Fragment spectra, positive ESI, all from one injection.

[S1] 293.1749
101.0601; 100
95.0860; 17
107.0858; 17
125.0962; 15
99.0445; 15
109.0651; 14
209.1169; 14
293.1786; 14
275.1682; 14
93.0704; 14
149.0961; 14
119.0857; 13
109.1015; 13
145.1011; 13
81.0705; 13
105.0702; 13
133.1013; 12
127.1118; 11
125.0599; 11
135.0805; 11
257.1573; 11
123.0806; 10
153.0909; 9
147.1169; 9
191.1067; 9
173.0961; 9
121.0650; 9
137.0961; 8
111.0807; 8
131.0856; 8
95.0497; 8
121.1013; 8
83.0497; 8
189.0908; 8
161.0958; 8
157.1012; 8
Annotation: The ion is C17H25O4+. This scan alone may not settle the call. Observed at 192 s.
Assigned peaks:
293.1786: C17H25O4+ (precursor)
209.1169: C12H17O3+ (C5H8O lost)
191.1067: C12H15O2+ (C5H10O2 lost)
189.0908: C12H13O2+ (C5H12O2 lost)
173.0961: C12H13O+ (C5H12O3 lost)
161.0958: C11H13O+ (C6H12O3 lost)
157.1012: C12H13+ (C5H12O4 lost)
153.0909: C9H13O2+ (C8H12O2 lost)
149.0961: C10H13O+ (C7H12O3 lost)
147.1169: C11H15+ (C6H10O4 lost)
145.1011: C11H13+ (C6H12O4 lost)
137.0961: C9H13O+ (C8H12O3 lost)
131.0856: C10H11+ (C7H14O4 lost)
127.1118: C8H15O+ (C9H10O3 lost)
125.0962: C8H13O+ (C9H12O3 lost)
125.0599: C7H9O2+ (C10H16O2 lost)
121.1013: C9H13+ (C8H12O4 lost)
121.0650: C8H9O+ (C9H16O3 lost)
119.0857: C9H11+ (C8H14O4 lost)
111.0807: C7H11O+ (C10H14O3 lost)
109.1015: C8H13+ (C9H12O4 lost)
109.0651: C7H9O+ (C10H16O3 lost)
107.0858: C8H11+ (C9H14O4 lost)
105.0702: C8H9+ (C9H16O4 lost)
101.0601: C5H9O2+ (C12H16O2 lost)
99.0445: C5H7O2+ (C12H18O2 lost)
95.0860: C7H11+ (C10H14O4 lost)
95.0497: C6H7O+ (C11H18O3 lost)
93.0704: C7H9+
83.0497: C5H7O+
81.0705: C6H9+

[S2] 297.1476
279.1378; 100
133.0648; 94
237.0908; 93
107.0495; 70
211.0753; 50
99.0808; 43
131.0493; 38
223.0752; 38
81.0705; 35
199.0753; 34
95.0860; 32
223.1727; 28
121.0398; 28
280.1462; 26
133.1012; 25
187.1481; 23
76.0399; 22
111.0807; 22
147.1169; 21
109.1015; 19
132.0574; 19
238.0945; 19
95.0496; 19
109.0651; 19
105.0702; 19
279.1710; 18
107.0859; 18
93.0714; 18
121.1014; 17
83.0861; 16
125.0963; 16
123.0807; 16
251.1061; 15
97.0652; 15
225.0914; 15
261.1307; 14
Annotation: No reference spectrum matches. Tentative formulas, best first: C14H22ClN4O+ (score 0.19, explains 88%); C11H25N2O5S+ (score 0.09, explains 92%). Precursor loses H2O to 279.1378, C2H6O to 251.1061. By mass alone: 147.1169 C11H15+, 125.0963 C8H13O+, 121.1014 C9H13+, 111.0807 C7H11O+, 109.1015 C8H13+, 109.0651 C7H9O+, 107.0859 C8H11+, 107.0495 C7H7O+, 105.0702 C8H9+, 99.0808 C6H11O+, 97.0652 C6H9O+, 95.0860 C7H11+, 95.0496 C6H7O+, 83.0861 C6H11+, 81.0705 C6H9+, 76.0399 C2H6NO2+. Observed at 181 s.

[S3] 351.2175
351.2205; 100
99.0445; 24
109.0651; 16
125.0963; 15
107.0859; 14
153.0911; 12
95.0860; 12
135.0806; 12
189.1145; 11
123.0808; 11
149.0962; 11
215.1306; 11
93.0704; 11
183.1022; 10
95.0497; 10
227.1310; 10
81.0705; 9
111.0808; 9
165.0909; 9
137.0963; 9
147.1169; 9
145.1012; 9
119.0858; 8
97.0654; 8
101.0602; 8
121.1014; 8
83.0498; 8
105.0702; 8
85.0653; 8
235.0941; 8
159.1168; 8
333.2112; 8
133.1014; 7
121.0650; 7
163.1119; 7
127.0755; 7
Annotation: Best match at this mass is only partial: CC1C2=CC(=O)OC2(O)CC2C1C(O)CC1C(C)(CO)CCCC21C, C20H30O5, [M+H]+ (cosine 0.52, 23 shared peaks). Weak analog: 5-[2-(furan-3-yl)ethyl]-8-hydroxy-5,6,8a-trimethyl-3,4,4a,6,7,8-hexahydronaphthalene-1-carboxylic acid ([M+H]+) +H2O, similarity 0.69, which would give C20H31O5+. Tentative formulas, best first: C20H31O5+ (score 0.14, explains 86%). By mass alone: 163.1119 C11H15O+, 159.1168 C12H15+, 149.0962 C10H13O+, 147.1169 C11H15+, 145.1012 C11H13+, 137.0963 C9H13O+, 127.0755 C7H11O2+, 125.0963 C8H13O+, 121.1014 C9H13+, 121.0650 C8H9O+, 119.0858 C9H11+, 111.0808 C7H11O+, 109.0651 C7H9O+, 107.0859 C8H11+, 105.0702 C8H9+, 101.0602 C5H9O2+, 99.0445 C5H7O2+, 97.0654 C6H9O+, 95.0860 C7H11+, 95.0497 C6H7O+, 93.0704 C7H9+, 85.0653 C5H9O+, 83.0498 C5H7O+, 81.0705 C6H9+. Observed at 193 s.

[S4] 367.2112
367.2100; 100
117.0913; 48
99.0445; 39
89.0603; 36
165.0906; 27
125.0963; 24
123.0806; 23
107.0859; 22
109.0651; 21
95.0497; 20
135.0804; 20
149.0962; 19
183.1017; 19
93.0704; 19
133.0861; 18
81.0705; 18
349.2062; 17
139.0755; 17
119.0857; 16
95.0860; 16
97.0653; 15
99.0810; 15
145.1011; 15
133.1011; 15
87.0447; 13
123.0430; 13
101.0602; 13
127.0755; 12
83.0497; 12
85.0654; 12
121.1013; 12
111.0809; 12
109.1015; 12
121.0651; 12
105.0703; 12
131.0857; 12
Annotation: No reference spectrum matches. Tentative formulas, best first: C20H31O6+ (score 0.83, explains 90%). If C20H31O6+: peaks explained: 183.1017 C10H15O3+, 165.0906 C10H13O2+, 149.0962 C10H13O+, 145.1011 C11H13+, 139.0755 C8H11O2+, 131.0857 C10H11+, 127.0755 C7H11O2+, 125.0963 C8H13O+, 121.1013 C9H13+, 121.0651 C8H9O+, 119.0857 C9H11+, 117.0913 C6H13O2+, 111.0809 C7H11O+, 109.1015 C8H13+, 109.0651 C7H9O+, 107.0859 C8H11+, 105.0703 C8H9+, 101.0602 C5H9O2+, 99.0810 C6H11O+, 99.0445 C5H7O2+, 97.0653 C6H9O+, 95.0860 C7H11+, 95.0497 C6H7O+, 93.0704 C7H9+, 89.0603 C4H9O2+, 87.0447 C4H7O2+, 85.0654 C5H9O+, 83.0497 C5H7O+, 81.0705 C6H9+. Observed at 192 s.

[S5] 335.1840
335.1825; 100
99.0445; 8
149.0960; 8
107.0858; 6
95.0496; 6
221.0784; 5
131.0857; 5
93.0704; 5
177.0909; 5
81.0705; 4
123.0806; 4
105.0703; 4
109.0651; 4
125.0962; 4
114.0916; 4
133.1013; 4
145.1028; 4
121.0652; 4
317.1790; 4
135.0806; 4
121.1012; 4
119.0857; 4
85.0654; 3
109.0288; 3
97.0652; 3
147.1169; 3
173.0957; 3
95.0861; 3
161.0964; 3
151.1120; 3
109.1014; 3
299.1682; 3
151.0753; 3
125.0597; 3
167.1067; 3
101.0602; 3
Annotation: Tentative composition C17H28NaO5+. This scan alone may not settle the call. Observed at 182 s.
Assigned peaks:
335.1825: C17H28NaO5+ (precursor)
221.0784: C10H14NaO4+ (C7H14O lost)
177.0909: C11H13O2+ (C6H15NaO3 lost)
173.0957: C12H13O+ (C5H15NaO4 lost)
167.1067: C10H15O2+ (C7H13NaO3 lost)
161.0964: C11H13O+ (C6H15NaO4 lost)
151.1120: C10H15O+ (C7H13NaO4 lost)
151.0753: C9H11O2+ (C8H17NaO3 lost)
149.0960: C10H13O+ (C7H15NaO4 lost)
147.1169: C11H15+ (C6H13NaO5 lost)
131.0857: C10H11+
125.0962: C8H13O+
125.0597: C7H9O2+
121.1012: C9H13+
121.0652: C8H9O+
119.0857: C9H11+
109.1014: C8H13+
109.0651: C7H9O+
109.0288: C6H5O2+
107.0858: C8H11+
105.0703: C8H9+
101.0602: C5H9O2+
99.0445: C5H7O2+
97.0652: C6H9O+
95.0861: C7H11+
95.0496: C6H7O+
93.0704: C7H9+
85.0654: C5H9O+
81.0705: C6H9+
Chance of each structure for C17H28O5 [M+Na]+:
Arteether, CCOC1OC2OC3(C)CCC4C(C)CCC(C1C)C24OO3, p=14%
other, p=86%

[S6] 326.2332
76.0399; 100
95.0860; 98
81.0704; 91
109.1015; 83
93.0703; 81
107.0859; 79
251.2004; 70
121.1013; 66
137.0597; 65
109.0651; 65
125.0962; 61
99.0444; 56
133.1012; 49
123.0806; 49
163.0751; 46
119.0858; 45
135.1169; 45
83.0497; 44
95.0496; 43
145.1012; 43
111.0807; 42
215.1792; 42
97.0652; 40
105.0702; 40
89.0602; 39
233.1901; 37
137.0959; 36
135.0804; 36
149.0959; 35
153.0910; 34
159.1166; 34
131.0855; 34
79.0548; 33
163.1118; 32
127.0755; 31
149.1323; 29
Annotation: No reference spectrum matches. Tentative formulas, best first: C18H32NO4+ (score 0.67, explains 100%). If C18H32NO4+: fragment formulas: 251.2004 C16H27O2+, 233.1901 C16H25O+, 215.1792 C16H23+, 163.1118 C11H15O+, 163.0751 C10H11O2+, 159.1166 C12H15+, 153.0910 C9H13O2+, 149.1323 C11H17+, 149.0959 C10H13O+, 145.1012 C11H13+, 137.0959 C9H13O+, 137.0597 C8H9O2+, 135.1169 C10H15+, 131.0855 C10H11+, 127.0755 C7H11O2+, 125.0962 C8H13O+, 121.1013 C9H13+, 119.0858 C9H11+, 111.0807 C7H11O+, 109.1015 C8H13+, 109.0651 C7H9O+, 107.0859 C8H11+, 105.0702 C8H9+, 99.0444 C5H7O2+, 97.0652 C6H9O+, 95.0860 C7H11+, 95.0496 C6H7O+, 93.0703 C7H9+, 83.0497 C5H7O+, 81.0704 C6H9+, 79.0548 C6H7+, 76.0399 C2H6NO2+. Observed at 194 s.

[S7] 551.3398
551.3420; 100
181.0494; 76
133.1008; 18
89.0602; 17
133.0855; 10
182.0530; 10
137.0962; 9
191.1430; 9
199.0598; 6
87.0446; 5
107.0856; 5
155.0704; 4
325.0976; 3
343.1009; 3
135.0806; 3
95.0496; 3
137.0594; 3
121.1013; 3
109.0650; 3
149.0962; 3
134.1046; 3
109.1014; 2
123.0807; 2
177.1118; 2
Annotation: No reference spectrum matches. Formula: undetermined. By mass alone: 155.0704 C8H11O3+, 137.0962 C9H13O+, 107.0856 C8H11+, 89.0602 C4H9O2+, 87.0446 C4H7O2+. Often a marker: 89.0602 (polyethylene glycol unit); isomers are possible. Observed at 194 s.

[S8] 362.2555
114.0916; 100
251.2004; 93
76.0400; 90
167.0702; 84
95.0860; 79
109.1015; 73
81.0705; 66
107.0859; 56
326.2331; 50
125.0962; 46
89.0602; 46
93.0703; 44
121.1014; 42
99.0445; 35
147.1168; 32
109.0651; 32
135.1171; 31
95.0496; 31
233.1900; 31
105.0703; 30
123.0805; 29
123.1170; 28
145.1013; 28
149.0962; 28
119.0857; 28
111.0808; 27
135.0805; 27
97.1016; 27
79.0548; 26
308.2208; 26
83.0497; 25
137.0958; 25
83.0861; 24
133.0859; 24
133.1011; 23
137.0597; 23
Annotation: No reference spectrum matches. Formula: undetermined. By mass alone: 149.0962 C10H13O+, 147.1168 C11H15+, 145.1013 C11H13+, 135.1171 C10H15+, 125.0962 C8H13O+, 123.1170 C9H15+, 121.1014 C9H13+, 119.0857 C9H11+, 114.0916 C6H12NO+, 111.0808 C7H11O+, 109.1015 C8H13+, 109.0651 C7H9O+, 107.0859 C8H11+, 105.0703 C8H9+, 99.0445 C5H7O2+, 97.1016 C7H13+, 95.0860 C7H11+, 95.0496 C6H7O+, 93.0703 C7H9+, 89.0602 C4H9O2+, 83.0861 C6H11+, 83.0497 C5H7O+, 81.0705 C6H9+, 79.0548 C6H7+, 76.0400 C2H6NO2+. Often a marker: 89.0602 (polyethylene glycol unit); isomers are possible. Observed at 190 s.

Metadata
Source given for the study: environmental samples
Acquired on: Q Exactive
Preparation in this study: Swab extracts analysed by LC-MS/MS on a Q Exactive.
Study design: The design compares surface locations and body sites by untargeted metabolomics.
This injection: area: top; material: car surface swab
Project: MS Human habitat Group 3
MassIVE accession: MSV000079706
